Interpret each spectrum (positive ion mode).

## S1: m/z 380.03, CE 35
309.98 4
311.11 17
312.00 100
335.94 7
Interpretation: Likely inorganic or metal-containing ion. A better scan would help confirm this. (p = 0.78). Eluted at 7.5 min.

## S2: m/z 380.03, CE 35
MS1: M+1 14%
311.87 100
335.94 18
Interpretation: Likely inorganic or metal-containing ion. (p = 0.65). Eluted at 7.6 min.

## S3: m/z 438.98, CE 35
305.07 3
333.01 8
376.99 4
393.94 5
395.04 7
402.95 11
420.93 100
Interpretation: Likely inorganic or metal-containing ion. A better scan would help confirm this. (p = 0.78). Eluted at 7.6 min.

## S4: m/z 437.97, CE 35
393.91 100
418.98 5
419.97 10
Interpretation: Likely inorganic or metal-containing ion. (p = 0.80). Eluted at 7.6 min.

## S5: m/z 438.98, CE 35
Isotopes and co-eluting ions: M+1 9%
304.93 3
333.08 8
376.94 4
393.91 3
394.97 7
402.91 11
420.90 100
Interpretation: Likely inorganic or metal-containing ion. A better scan would help confirm this. (p = 0.78). Eluted at 7.6 min.

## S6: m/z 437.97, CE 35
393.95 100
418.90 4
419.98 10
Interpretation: Likely inorganic or metal-containing ion. (p = 0.65). Eluted at 7.6 min.

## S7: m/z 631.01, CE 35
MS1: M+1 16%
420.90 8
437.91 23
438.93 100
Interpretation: Likely inorganic or metal-containing ion. (p = 0.65). Eluted at 7.6 min.

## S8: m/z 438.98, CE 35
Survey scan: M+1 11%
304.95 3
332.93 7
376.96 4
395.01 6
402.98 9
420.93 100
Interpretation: Likely inorganic or metal-containing ion. A better scan would help confirm this. (p = 0.78). Eluted at 7.6 min.

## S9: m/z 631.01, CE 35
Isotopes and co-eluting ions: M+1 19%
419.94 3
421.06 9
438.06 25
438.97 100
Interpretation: Likely inorganic or metal-containing ion. A better scan would help confirm this. (p = 0.78). Eluted at 7.6 min.

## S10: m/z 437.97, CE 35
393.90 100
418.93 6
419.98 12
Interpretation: Likely inorganic or metal-containing ion. A better scan would help confirm this. (p = 0.78). Eluted at 7.6 min.

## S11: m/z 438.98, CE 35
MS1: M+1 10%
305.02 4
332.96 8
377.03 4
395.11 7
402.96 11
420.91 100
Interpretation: Likely inorganic or metal-containing ion. A better scan would help confirm this. (p = 0.78). Eluted at 7.7 min.

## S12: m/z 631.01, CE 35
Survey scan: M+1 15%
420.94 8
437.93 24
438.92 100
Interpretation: Likely inorganic or metal-containing ion. (p = 0.65). Eluted at 7.7 min.

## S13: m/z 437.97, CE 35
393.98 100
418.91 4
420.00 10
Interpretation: Likely inorganic or metal-containing ion. (p = 0.65). Eluted at 7.7 min.

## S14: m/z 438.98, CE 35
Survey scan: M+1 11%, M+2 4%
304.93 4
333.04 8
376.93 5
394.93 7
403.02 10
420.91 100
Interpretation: Likely inorganic or metal-containing ion. (p = 0.80). Eluted at 7.7 min.

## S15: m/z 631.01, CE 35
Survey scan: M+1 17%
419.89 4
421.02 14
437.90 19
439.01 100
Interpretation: Likely inorganic or metal-containing ion. A better scan would help confirm this. (p = 0.78). Eluted at 7.7 min.

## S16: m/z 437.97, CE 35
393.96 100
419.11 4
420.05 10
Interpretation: Likely inorganic or metal-containing ion. (p = 0.65). Eluted at 7.7 min.

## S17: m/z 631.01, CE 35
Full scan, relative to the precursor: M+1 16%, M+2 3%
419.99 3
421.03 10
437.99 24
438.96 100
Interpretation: Likely inorganic or metal-containing ion. A better scan would help confirm this. (p = 0.78). Eluted at 7.7 min.

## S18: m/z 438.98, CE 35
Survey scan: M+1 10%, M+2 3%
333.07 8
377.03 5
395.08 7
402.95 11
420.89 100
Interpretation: Likely inorganic or metal-containing ion. A better scan would help confirm this. (p = 0.78). Eluted at 7.7 min.

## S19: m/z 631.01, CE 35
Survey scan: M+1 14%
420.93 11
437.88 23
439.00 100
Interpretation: Likely inorganic or metal-containing ion. A better scan would help confirm this. (p = 0.78). Eluted at 7.8 min.

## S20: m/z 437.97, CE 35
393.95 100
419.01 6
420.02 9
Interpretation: Likely inorganic or metal-containing ion. A better scan would help confirm this. (p = 0.78). Eluted at 7.8 min.

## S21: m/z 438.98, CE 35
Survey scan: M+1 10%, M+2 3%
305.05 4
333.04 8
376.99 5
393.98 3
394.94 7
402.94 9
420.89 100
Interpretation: Likely inorganic or metal-containing ion. A better scan would help confirm this. (p = 0.78). Eluted at 7.8 min.

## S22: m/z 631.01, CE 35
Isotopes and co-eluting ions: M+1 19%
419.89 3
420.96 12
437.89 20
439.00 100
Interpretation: Likely inorganic or metal-containing ion. A better scan would help confirm this. (p = 0.78). Eluted at 7.8 min.

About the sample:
Listed for the study as a whole: Allium tuberosum, Allium fistulosum x Allium tuberosum, Allium fistulosum, blank sample
Instrument: LTQ-FT (Thermo Fisher Scientific)
This injection: cultivar: Kinumidori; organism: Allium tuberosum; tissue: leaf
Title: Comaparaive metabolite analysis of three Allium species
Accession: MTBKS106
